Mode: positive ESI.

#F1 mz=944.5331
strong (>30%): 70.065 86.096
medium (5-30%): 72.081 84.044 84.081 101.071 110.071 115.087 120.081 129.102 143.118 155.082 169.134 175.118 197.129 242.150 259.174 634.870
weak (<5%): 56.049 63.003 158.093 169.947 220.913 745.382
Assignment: Best ion formula, uncertain: C43H70N13O11+. (p = 0.69). Elutes at 4.1 min.
Annotated peaks: 242.150 C11H20N3O3+; 175.118 C6H15N4O2+; 169.134 C9H17N2O+; 158.093 C6H12N3O2+; 155.082 C7H11N2O2+; 143.118 C7H15N2O+; 129.102 C6H13N2O+; 120.081 C8H10N+; 115.087 C5H11N2O+; 110.071 C5H8N3+; 101.071 C4H9N2O+; 86.096 C5H12N+; 84.081 C5H10N+; 84.044 C4H6NO+; 72.081 C4H10N+; 70.065 C4H8N+

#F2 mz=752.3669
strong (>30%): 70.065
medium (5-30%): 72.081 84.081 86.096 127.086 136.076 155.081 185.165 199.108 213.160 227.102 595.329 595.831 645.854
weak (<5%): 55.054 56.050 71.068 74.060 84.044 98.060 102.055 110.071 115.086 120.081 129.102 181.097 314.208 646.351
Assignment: Fragments with one fitting formula: 136.076 C8H10NO+, 127.086 C6H11N2O+, 86.096 C5H12N+, 84.081 C5H10N+, 72.081 C4H10N+, 70.065 C4H8N+. Commonly read as 86.096 (leucine or isoleucine immonium), 70.065 (proline immonium), though other structures fit. Elutes at 4.1 min.

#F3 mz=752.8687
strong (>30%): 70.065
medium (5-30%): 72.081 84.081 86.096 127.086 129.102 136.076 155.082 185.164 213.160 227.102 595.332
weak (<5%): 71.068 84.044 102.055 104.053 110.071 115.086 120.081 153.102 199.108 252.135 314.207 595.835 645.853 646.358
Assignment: Fragments with one fitting formula: 155.082 C7H11N2O2+, 136.076 C8H10NO+, 129.102 C6H13N2O+, 127.086 C6H11N2O+, 86.096 C5H12N+, 84.081 C5H10N+, 72.081 C4H10N+, 70.065 C4H8N+. Commonly read as 86.096 (leucine or isoleucine immonium), 70.065 (proline immonium), though other structures fit. Elutes at 4.1 min.

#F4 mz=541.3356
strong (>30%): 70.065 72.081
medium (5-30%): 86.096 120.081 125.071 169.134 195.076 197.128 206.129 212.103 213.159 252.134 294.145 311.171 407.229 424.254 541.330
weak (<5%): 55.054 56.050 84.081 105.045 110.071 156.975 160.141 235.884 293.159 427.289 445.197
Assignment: Ion C25H45N6O7+, likely [M+H]+ of C25H44N6O7; structure open. (p = 0.80). Elutes at 4.1 min.
Annotated peaks: 541.330 C25H45N6O7+ (precursor); 427.289 C16H39N6O7+; 424.254 C20H34N5O5+; 407.229 C20H31N4O5+; 311.171 C14H23N4O4+; 294.145 C14H20N3O4+; 252.134 C12H18N3O3+; 213.159 C11H21N2O2+; 212.103 C9H14N3O3+; 206.129 C11H16N3O+; 197.128 C10H17N2O2+; 195.076 C9H11N2O3+; 169.134 C9H17N2O+; 125.071 C6H9N2O+; 120.081 C8H10N+; 110.071 C5H8N3+; 86.096 C5H12N+; 84.081 C5H10N+; 72.081 C4H10N+; 70.065 C4H8N+; 55.054 C4H7+
Ranked candidates for C25H44N6O7 [M+H]+: 12% CC(C)CC(NC(=O)C(NC(=O)C1CCCN1C(=O)C(N)CC(N)=O)C(C)C)C(=O)NC(C(=O)O)C(C)C (in silico); 88% not listed

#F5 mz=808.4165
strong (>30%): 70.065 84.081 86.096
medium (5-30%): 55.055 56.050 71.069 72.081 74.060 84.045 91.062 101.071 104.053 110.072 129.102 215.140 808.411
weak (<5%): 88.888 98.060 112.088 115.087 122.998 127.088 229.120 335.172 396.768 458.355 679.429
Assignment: Fragments with one fitting formula: 129.102 C6H13N2O+, 101.071 C4H9N2O+, 86.096 C5H12N+, 84.081 C5H10N+, 84.045 C4H6NO+, 74.060 C3H8NO+, 72.081 C4H10N+, 70.065 C4H8N+, 56.050 C3H6N+, 55.055 C4H7+. Commonly read as 86.096 (leucine or isoleucine immonium), 84.081 (lysine or pipecolate immonium), 84.045 (glutamate or glutamine fragment), though other structures fit. Elutes at 4.1 min.

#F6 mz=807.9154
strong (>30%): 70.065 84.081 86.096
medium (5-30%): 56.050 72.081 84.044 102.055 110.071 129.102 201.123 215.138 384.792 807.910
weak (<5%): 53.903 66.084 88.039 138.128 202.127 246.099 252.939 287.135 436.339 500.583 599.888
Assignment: Fragments with one fitting formula: 129.102 C6H13N2O+, 110.071 C5H8N3+, 102.055 C4H8NO2+, 86.096 C5H12N+, 84.081 C5H10N+, 84.044 C4H6NO+, 72.081 C4H10N+, 70.065 C4H8N+, 56.050 C3H6N+. Commonly read as 86.096 (leucine or isoleucine immonium), 84.081 (lysine or pipecolate immonium), 84.044 (glutamate or glutamine fragment), though other structures fit. Elutes at 4.1 min.

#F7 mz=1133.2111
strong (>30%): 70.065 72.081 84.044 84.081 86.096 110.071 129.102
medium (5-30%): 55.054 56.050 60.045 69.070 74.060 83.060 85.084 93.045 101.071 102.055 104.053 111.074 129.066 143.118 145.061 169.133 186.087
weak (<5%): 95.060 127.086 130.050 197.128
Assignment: Fragments with one fitting formula: 169.133 C9H17N2O+, 145.061 C5H9N2O3+, 143.118 C7H15N2O+, 129.102 C6H13N2O+, 129.066 C5H9N2O2+, 110.071 C5H8N3+, 102.055 C4H8NO2+, 101.071 C4H9N2O+, 93.045 C5H5N2+, 86.096 C5H12N+, 84.081 C5H10N+, 84.044 C4H6NO+, 83.060 C4H7N2+, 74.060 C3H8NO+, 72.081 C4H10N+, 70.065 C4H8N+, 69.070 C5H9+, 60.045 C2H6NO+, 56.050 C3H6N+, 55.054 C4H7+. Commonly read as 110.071 (histidine immonium), 86.096 (leucine or isoleucine immonium), 84.081 (lysine or pipecolate immonium), though other structures fit. Elutes at 4.2 min.

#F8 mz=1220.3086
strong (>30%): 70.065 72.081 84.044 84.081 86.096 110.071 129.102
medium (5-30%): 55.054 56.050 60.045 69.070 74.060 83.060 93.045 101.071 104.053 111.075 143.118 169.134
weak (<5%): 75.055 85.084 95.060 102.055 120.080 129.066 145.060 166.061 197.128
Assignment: Fragments with one fitting formula: 169.134 C9H17N2O+, 143.118 C7H15N2O+, 129.102 C6H13N2O+, 110.071 C5H8N3+, 101.071 C4H9N2O+, 93.045 C5H5N2+, 86.096 C5H12N+, 84.081 C5H10N+, 84.044 C4H6NO+, 83.060 C4H7N2+, 74.060 C3H8NO+, 72.081 C4H10N+, 70.065 C4H8N+, 69.070 C5H9+, 60.045 C2H6NO+, 56.050 C3H6N+, 55.054 C4H7+. Commonly read as 110.071 (histidine immonium), 86.096 (leucine or isoleucine immonium), 84.081 (lysine or pipecolate immonium), though other structures fit. Elutes at 4.2 min.

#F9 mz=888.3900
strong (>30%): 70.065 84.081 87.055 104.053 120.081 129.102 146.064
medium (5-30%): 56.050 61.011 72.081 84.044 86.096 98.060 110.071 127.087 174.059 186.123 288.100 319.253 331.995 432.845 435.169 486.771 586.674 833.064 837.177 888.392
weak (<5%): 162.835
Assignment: Ion C40H58N9O12S+, likely [M+H]+ of C40H57N9O12S; structure open. (p = 0.85). Elutes at 4.2 min.
Annotated peaks: 888.392 C40H58N9O12S+ (precursor); 186.123 C8H16N3O2+; 174.059 C7H12NO2S+; 146.064 C6H12NOS+; 129.102 C6H13N2O+; 127.087 C6H11N2O+; 120.081 C8H10N+; 110.071 C5H8N3+; 104.053 C4H10NS+; 98.060 C5H8NO+; 87.055 C3H7N2O+; 86.096 C5H12N+; 84.081 C5H10N+; 84.044 C4H6NO+; 72.081 C4H10N+; 70.065 C4H8N+; 61.011 C2H5S+; 56.050 C3H6N+

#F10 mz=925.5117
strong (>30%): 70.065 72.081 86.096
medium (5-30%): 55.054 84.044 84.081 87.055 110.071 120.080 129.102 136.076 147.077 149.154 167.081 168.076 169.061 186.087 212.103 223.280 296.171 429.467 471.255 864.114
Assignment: Fragments with one fitting formula: 169.061 C7H9N2O3+, 168.076 C7H10N3O2+, 167.081 C8H11N2O2+, 147.077 C5H11N2O3+, 136.076 C8H10NO+, 129.102 C6H13N2O+, 120.080 C8H10N+, 110.071 C5H8N3+, 87.055 C3H7N2O+, 86.096 C5H12N+, 84.081 C5H10N+, 84.044 C4H6NO+, 72.081 C4H10N+, 70.065 C4H8N+, 55.054 C4H7+. Commonly read as 110.071 (histidine immonium), 86.096 (leucine or isoleucine immonium), 84.081 (lysine or pipecolate immonium), though other structures fit. Elutes at 4.2 min.

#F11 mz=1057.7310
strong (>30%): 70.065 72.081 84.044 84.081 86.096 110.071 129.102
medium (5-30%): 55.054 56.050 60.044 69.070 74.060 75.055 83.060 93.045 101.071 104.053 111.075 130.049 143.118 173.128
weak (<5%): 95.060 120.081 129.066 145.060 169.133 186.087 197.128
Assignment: Fragments with one fitting formula: 173.128 C8H17N2O2+, 143.118 C7H15N2O+, 130.049 C5H8NO3+, 129.102 C6H13N2O+, 110.071 C5H8N3+, 101.071 C4H9N2O+, 93.045 C5H5N2+, 86.096 C5H12N+, 84.081 C5H10N+, 84.044 C4H6NO+, 83.060 C4H7N2+, 75.055 C2H7N2O+, 74.060 C3H8NO+, 72.081 C4H10N+, 70.065 C4H8N+, 69.070 C5H9+, 60.044 C2H6NO+, 56.050 C3H6N+, 55.054 C4H7+. Commonly read as 110.071 (histidine immonium), 86.096 (leucine or isoleucine immonium), 84.081 (lysine or pipecolate immonium), though other structures fit. Elutes at 4.2 min.

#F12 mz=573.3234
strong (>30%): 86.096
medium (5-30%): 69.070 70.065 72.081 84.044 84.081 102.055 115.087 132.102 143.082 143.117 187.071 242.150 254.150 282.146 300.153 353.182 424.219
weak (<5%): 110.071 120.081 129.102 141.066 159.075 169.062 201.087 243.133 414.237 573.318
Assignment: Best ion formula, uncertain: C25H45N6O9+. This ion alone may not settle the call. (p = 0.72). Elutes at 4.2 min.
Annotated peaks: 573.318 C25H45N6O9+ (precursor); 424.219 C19H30N5O6+; 414.237 C23H32N3O4+; 254.150 C12H20N3O3+; 242.150 C11H20N3O3+; 201.087 C8H13N2O4+; 187.071 C7H11N2O4+; 169.062 C7H9N2O3+; 143.117 C7H15N2O+; 143.082 C6H11N2O2+; 141.066 C6H9N2O2+; 132.102 C6H14NO2+; 129.102 C6H13N2O+; 115.087 C5H11N2O+; 102.055 C4H8NO2+; 86.096 C5H12N+; 84.081 C5H10N+; 84.044 C4H6NO+; 72.081 C4H10N+; 70.065 C4H8N+; 69.070 C5H9+

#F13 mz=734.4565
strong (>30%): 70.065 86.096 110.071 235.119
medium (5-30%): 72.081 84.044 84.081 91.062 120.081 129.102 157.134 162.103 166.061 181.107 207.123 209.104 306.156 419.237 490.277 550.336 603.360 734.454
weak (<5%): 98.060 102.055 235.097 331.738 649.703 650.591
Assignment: Ion C35H60N9O8+, likely [M+H]+ of C35H59N9O8; structure open. A better scan would help confirm this. (p = 0.76). Elutes at 4.2 min.
Annotated peaks: 734.454 C35H60N9O8+ (precursor); 603.360 C29H47N8O6+; 490.277 C23H36N7O5+; 306.156 C14H20N5O3+; 235.119 C11H15N4O2+; 166.061 C7H8N3O2+; 162.103 C9H12N3+; 157.134 C8H17N2O+; 129.102 C6H13N2O+; 120.081 C8H10N+; 110.071 C5H8N3+; 102.055 C4H8NO2+; 98.060 C5H8NO+; 86.096 C5H12N+; 84.081 C5H10N+; 84.044 C4H6NO+; 72.081 C4H10N+; 70.065 C4H8N+

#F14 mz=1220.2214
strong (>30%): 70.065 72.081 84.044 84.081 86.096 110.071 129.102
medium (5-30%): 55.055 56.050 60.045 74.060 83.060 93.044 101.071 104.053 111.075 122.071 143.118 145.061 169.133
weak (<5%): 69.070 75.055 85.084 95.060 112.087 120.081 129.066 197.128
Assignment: Fragments with one fitting formula: 169.133 C9H17N2O+, 145.061 C5H9N2O3+, 143.118 C7H15N2O+, 129.102 C6H13N2O+, 122.071 C6H8N3+, 110.071 C5H8N3+, 101.071 C4H9N2O+, 93.044 C5H5N2+, 86.096 C5H12N+, 84.081 C5H10N+, 84.044 C4H6NO+, 83.060 C4H7N2+, 74.060 C3H8NO+, 72.081 C4H10N+, 70.065 C4H8N+, 60.045 C2H6NO+, 56.050 C3H6N+, 55.055 C4H7+. Commonly read as 110.071 (histidine immonium), 86.096 (leucine or isoleucine immonium), 84.081 (lysine or pipecolate immonium), though other structures fit. Elutes at 4.2 min.

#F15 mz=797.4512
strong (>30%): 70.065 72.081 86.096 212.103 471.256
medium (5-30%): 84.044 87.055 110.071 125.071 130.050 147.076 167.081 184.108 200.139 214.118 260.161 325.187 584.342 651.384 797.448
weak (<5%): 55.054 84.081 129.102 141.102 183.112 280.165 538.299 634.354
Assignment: Ion C35H61N10O11+, likely [M+H]+ of C35H60N10O11; structure open. (p = 0.76). Elutes at 4.2 min.
Annotated peaks: 797.448 C35H61N10O11+ (precursor); 280.165 C14H22N3O3+; 214.118 C9H16N3O3+; 212.103 C9H14N3O3+; 200.139 C9H18N3O2+; 184.108 C8H14N3O2+; 183.112 C9H15N2O2+; 167.081 C8H11N2O2+; 147.076 C5H11N2O3+; 130.050 C5H8NO3+; 125.071 C6H9N2O+; 110.071 C5H8N3+; 87.055 C3H7N2O+; 86.096 C5H12N+; 84.044 C4H6NO+; 72.081 C4H10N+; 70.065 C4H8N+; 55.054 C4H7+

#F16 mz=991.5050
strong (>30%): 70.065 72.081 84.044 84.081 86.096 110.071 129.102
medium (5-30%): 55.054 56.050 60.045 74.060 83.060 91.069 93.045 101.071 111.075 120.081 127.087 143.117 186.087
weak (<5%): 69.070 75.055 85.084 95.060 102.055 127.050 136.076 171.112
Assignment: Fragments with one fitting formula: 129.102 C6H13N2O+, 127.087 C6H11N2O+, 120.081 C8H10N+, 110.071 C5H8N3+, 101.071 C4H9N2O+, 93.045 C5H5N2+, 86.096 C5H12N+, 84.081 C5H10N+, 84.044 C4H6NO+, 83.060 C4H7N2+, 74.060 C3H8NO+, 72.081 C4H10N+, 70.065 C4H8N+, 60.045 C2H6NO+, 56.050 C3H6N+, 55.054 C4H7+. Commonly read as 110.071 (histidine immonium), 86.096 (leucine or isoleucine immonium), 84.081 (lysine or pipecolate immonium), though other structures fit. Elutes at 4.2 min.

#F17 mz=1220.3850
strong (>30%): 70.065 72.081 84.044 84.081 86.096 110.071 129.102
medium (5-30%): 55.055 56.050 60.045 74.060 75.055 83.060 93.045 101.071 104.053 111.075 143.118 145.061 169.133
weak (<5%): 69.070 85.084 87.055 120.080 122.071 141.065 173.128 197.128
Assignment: Fragments with one fitting formula: 169.133 C9H17N2O+, 145.061 C5H9N2O3+, 143.118 C7H15N2O+, 129.102 C6H13N2O+, 110.071 C5H8N3+, 101.071 C4H9N2O+, 93.045 C5H5N2+, 86.096 C5H12N+, 84.081 C5H10N+, 84.044 C4H6NO+, 83.060 C4H7N2+, 75.055 C2H7N2O+, 74.060 C3H8NO+, 72.081 C4H10N+, 70.065 C4H8N+, 60.045 C2H6NO+, 56.050 C3H6N+, 55.055 C4H7+. Commonly read as 110.071 (histidine immonium), 86.096 (leucine or isoleucine immonium), 84.081 (lysine or pipecolate immonium), though other structures fit. Elutes at 4.2 min.

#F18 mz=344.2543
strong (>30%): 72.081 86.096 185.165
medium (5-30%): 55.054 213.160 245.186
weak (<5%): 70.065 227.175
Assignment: Tentatively Val-Leu-Ile, CCC(C)C(NC(=O)C(CC(C)C)NC(=O)C(N)C(C)C)C(=O)O or a related isomer (C17H33N3O4, [M+H]+). (p = 0.52). Elutes at 4.2 min.
Annotated peaks: 245.186 C12H25N2O3+ (C5H9NO lost); 213.160 C11H21N2O2+; 185.165 C10H21N2O+; 86.096 C5H12N+; 72.081 C4H10N+; 55.054 C4H7+
Ranked candidates for C17H33N3O4 [M+H]+: 6% Val-Ile-Ile, CCC(C)C(NC(=O)C(NC(=O)C(N)C(C)C)C(C)CC)C(=O)O; 4% Val-Ile-Leu, CCC(C)C(NC(=O)C(N)C(C)C)C(=O)NC(CC(C)C)C(=O)O; 3% Val-Leu-Ile, CCC(C)C(NC(=O)C(CC(C)C)NC(=O)C(N)C(C)C)C(=O)O; 87% not listed

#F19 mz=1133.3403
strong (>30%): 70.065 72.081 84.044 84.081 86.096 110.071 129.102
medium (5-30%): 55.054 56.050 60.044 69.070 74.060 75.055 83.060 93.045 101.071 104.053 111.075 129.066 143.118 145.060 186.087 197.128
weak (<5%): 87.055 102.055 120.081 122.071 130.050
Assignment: Fragments with one fitting formula: 145.060 C5H9N2O3+, 143.118 C7H15N2O+, 129.102 C6H13N2O+, 129.066 C5H9N2O2+, 110.071 C5H8N3+, 101.071 C4H9N2O+, 93.045 C5H5N2+, 86.096 C5H12N+, 84.081 C5H10N+, 84.044 C4H6NO+, 83.060 C4H7N2+, 75.055 C2H7N2O+, 74.060 C3H8NO+, 72.081 C4H10N+, 70.065 C4H8N+, 69.070 C5H9+, 60.044 C2H6NO+, 56.050 C3H6N+, 55.054 C4H7+. Commonly read as 110.071 (histidine immonium), 86.096 (leucine or isoleucine immonium), 84.081 (lysine or pipecolate immonium), though other structures fit. Elutes at 4.2 min.

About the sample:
Organism: Mus musculus
Acquired on: Q Exactive
Extract: 70% methanol
Material: jejunum
Genotype: Baat knockout
Title: BAAT knockout mouse metabolome
